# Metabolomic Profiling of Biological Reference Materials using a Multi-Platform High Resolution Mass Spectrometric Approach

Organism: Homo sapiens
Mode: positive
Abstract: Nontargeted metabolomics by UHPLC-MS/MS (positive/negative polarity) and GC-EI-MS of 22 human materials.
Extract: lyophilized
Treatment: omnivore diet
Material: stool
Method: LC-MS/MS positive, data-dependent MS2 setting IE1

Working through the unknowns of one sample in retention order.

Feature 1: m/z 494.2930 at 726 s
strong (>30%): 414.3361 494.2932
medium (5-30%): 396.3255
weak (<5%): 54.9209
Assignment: Ion C27H44NO5S+, likely [M+H]+ of C27H43NO5S; structure open. Confidence 0.76.
Peak assignments: 396.3255: C27H42NO+ (H2O4S lost) | 414.3361: C27H44NO2+ (SO3 lost) | 494.2932: precursor
Chance of each structure for C27H43NO5S [M+H]+: CC1CCC2C(C)C3CCC4C(CC5C4CC(=O)C4CC(OS(=O)(=O)O)CCC45C)C3CN2C1 (in silico): 10% | CC1CCC2C(C)C3CCC4C(CC5C4CC(OS(=O)(=O)O)C4CC(=O)CCC45C)C3CN2C1 (in silico): 3% | none of these: 87%

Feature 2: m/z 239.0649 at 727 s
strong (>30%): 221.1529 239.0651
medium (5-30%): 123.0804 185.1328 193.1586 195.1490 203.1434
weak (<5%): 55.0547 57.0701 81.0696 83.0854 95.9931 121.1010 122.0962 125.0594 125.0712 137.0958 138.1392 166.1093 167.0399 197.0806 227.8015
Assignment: Fragments with one fitting formula: 125.0712 C6H9N2O+, 125.0594 C7H9O2+, 81.0696 C6H9+, 57.0701 C4H9+, 55.0547 C4H7+.

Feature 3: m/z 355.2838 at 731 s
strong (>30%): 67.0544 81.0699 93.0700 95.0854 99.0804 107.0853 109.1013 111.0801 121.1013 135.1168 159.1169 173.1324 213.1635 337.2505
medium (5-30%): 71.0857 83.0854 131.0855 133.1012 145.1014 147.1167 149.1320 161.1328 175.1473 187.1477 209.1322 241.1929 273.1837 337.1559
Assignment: The ion is C21H39O4+. Confidence 0.90.
Peak assignments: 67.0544: C5H7+ | 71.0857: C5H11+ | 81.0699: C6H9+ | 83.0854: C6H11+ | 93.0700: C7H9+ | 95.0854: C7H11+ | 99.0804: C6H11O+ | 107.0853: C8H11+ | 109.1013: C8H13+ | 111.0801: C7H11O+ | 121.1013: C9H13+ | 131.0855: C10H11+ | 133.1012: C10H13+ | 135.1168: C10H15+ | 145.1014: C11H13+ | 147.1167: C11H15+ | 149.1320: C11H17+ | 159.1169: C12H15+ (C9H24O4 lost) | 161.1328: C12H17+ (C9H22O4 lost) | 173.1324: C13H17+ (C8H22O4 lost) | 175.1473: C13H19+ (C8H20O4 lost) | 187.1477: C14H19+ (C7H20O4 lost)

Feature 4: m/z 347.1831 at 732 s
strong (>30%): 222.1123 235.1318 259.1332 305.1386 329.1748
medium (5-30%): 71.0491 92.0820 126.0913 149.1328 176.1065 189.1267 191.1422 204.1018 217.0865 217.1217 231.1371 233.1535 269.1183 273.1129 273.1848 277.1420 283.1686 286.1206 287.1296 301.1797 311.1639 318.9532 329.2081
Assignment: Fragments with one fitting formula: 149.1328 C11H17+, 126.0913 C7H12NO+, 71.0491 C4H7O+.

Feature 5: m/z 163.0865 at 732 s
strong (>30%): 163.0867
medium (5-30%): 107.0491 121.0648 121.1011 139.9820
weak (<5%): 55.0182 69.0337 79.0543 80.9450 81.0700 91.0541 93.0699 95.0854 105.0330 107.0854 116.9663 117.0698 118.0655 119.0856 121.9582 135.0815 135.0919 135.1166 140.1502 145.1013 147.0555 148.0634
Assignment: Ion formula probably C9H11N2O+. Confidence 0.67.
Peak assignments: 55.0182: C3H3O+ (C6H8N2 lost) | 69.0337: C4H5O+ (C5H6N2 lost) | 79.0543: C6H7+ (C3H4N2O lost) | 81.0700: C6H9+ (C3H2N2O lost) | 91.0541: C7H7+ (C2H4N2O lost) | 93.0699: C7H9+ (C2H2N2O lost) | 95.0854: C7H11+ (C2N2O lost) | 105.0330: C7H5O+ (C2H6N2 lost) | 107.0491: C7H7O+ (C2H4N2 lost) | 107.0854: C8H11+ (CN2O lost) | 118.0655: C8H8N+ (CH3NO lost) | 121.0648: C8H9O+ (CH2N2 lost) | 135.0919: C8H11N2+ (CO lost) | 147.0555: C8H7N2O+ (CH4 lost) | 148.0634: C8H8N2O+• | 163.0867: precursor

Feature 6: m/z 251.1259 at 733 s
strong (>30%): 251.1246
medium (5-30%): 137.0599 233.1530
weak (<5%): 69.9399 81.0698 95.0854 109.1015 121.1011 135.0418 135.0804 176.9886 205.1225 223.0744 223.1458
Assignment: Fragments with one fitting formula: 135.0804 C9H11O+, 121.1011 C9H13+, 109.1015 C8H13+, 95.0854 C7H11+, 81.0698 C6H9+.

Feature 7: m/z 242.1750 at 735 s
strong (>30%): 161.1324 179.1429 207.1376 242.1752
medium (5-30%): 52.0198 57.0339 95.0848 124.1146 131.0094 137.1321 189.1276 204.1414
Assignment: Ion C13H24NO3+, likely [M+NH4]+ of C13H20O3; structure open. Confidence 0.83.
Peak assignments: 57.0339: C3H5O+ (C10H19NO2 lost) | 95.0848: C7H11+ (C6H13NO3 lost) | 137.1321: C10H17+ (C3H7NO3 lost) | 161.1324: C12H17+ (CH7NO3 lost) | 179.1429: C12H19O+ (CH5NO2 lost) | 189.1276: C13H17O+ (2 H2O + NH3 lost) | 207.1376: C13H19O2+ (H2O + NH3 lost) | 242.1752: precursor

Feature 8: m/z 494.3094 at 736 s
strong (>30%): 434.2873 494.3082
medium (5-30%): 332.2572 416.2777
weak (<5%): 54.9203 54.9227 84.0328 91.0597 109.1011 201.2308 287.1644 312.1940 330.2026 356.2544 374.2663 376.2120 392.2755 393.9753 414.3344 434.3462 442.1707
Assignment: Ion formula probably C27H44NO7+. This scan alone may not settle the call.

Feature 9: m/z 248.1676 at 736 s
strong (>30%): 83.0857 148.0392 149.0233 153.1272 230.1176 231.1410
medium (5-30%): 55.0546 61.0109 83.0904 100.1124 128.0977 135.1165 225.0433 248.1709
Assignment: Ion formula probably C12H26NO2S+. This ion alone may not settle the call.

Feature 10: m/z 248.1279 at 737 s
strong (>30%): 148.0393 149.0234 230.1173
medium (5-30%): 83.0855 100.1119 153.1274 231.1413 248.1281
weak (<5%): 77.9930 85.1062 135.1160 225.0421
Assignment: [M+H]+ of C14H17NO3, probably 2-(cyclohexylcarbamoyl)benzoic acid, O=C(O)c1ccccc1C(=O)NC1CCCCC1. Class: Benzene and substituted derivatives. Confidence 0.75.
Peak assignments: 83.0855: C6H11+ (piece *C1CCCCC1) | 100.1119: C6H14N+ (piece *NC1CCCCC1) | 148.0393: C8H6NO2+ (C6H12O lost) | 149.0234: C8H5O3+ (piece *C(=O)c1ccccc1C(=O)O) | 230.1173: C14H16NO2+ (H2O lost) | 248.1281: precursor
Chance of each structure for C14H17NO3 [M+H]+: 2-(cyclohexylcarbamoyl)benzoic acid, O=C(O)c1ccccc1C(=O)NC1CCCCC1: 75% | none of these: 25%

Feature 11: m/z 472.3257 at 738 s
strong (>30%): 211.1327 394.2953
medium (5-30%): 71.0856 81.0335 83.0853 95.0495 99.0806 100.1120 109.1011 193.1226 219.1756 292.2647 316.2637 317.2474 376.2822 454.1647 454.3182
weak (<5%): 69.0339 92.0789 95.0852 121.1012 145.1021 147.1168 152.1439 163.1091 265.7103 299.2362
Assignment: Ion formula probably C25H46NO7+. Confidence 0.59.
Peak assignments: 71.0856: C5H11+ | 81.0335: C5H5O+ | 83.0853: C6H11+ | 95.0495: C6H7O+ | 99.0806: C6H11O+ | 100.1120: C6H14N+ | 109.1011: C8H13+ | 121.1012: C9H13+ | 152.1439: C10H18N+ | 193.1226: C12H17O2+ | 211.1327: C12H19O3+ | 394.2953: C23H40NO4+ (C2H6O3 lost)

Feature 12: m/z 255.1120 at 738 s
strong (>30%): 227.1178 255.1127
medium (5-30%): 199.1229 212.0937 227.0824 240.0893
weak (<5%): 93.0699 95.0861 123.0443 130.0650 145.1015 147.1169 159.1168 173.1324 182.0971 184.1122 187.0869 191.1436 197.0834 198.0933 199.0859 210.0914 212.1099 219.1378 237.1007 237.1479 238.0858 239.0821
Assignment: Ion C15H15N2O2+, likely [M+H]+ of C15H14N2O2; structure open. Confidence 0.88.
Peak assignments: 93.0699: C7H9+ (C8H6N2O2 lost) | 95.0861: C7H11+ (C8H4N2O2 lost) | 123.0443: C7H7O2+ (C8H8N2 lost) | 130.0650: C9H8N+ (C6H7NO2 lost) | 145.1015: C11H13+ (C4H2N2O2 lost) | 159.1168: C12H15+ (C3N2O2 lost) | 182.0971: C13H12N+ (C2H3NO2 lost) | 184.1122: C13H14N+ (C2HNO2 lost) | 187.0869: C11H11N2O+ (C4H4O lost) | 199.0859: C12H11N2O+ (C3H4O lost) | 199.1229: C13H15N2+ (C2O2 lost) | 210.0914: C14H12NO+ (CH3NO lost) | 212.0937: C13H12N2O+• | 227.0824: C13H11N2O2+ (C2H4 lost) | 227.1178: C14H15N2O+ (CO lost) | 238.0858: C15H12NO2+ (NH3 lost) | 239.0821: C14H11N2O2+ (CH4 lost) | 240.0893: C14H12N2O2+• | 255.1127: precursor

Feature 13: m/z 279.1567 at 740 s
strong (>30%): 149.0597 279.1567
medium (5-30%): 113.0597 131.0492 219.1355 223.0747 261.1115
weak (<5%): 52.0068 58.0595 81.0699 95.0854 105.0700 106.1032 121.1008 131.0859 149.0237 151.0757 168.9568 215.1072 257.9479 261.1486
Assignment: Ion formula probably C14H24NaO4+. This ion alone may not settle the call. Confidence 0.61.
Peak assignments: 95.0854: C7H11+ (C7H13NaO4 lost) | 105.0700: C8H9+ (C6H15NaO4 lost) | 113.0597: C6H9O2+ (C8H15NaO2 lost) | 131.0492: C9H7O+ (C5H17NaO3 lost) | 149.0597: C9H9O2+ (C5H15NaO2 lost) | 219.1355: C12H20NaO2+ (C2H4O2 lost) | 279.1567: precursor

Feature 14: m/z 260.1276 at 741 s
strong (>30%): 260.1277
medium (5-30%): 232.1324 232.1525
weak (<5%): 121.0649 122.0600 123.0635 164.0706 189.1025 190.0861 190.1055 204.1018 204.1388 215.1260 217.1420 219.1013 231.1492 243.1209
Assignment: The ion is C15H18NO3+. This ion alone may not settle the call.

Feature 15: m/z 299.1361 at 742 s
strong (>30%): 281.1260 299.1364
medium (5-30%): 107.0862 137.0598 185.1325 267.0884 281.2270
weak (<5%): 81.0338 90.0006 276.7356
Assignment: Ion formula probably C15H20N2NaO3+. Confidence 0.74.
Peak assignments: 81.0338: C5H5O+ | 107.0862: C8H11+ (C7H9N2NaO3 lost) | 137.0598: C8H9O2+ (C7H11N2NaO lost) | 185.1325: C14H17+ (CH3N2NaO3 lost) | 281.1260: C15H18N2NaO2+ (H2O lost) | 299.1364: precursor
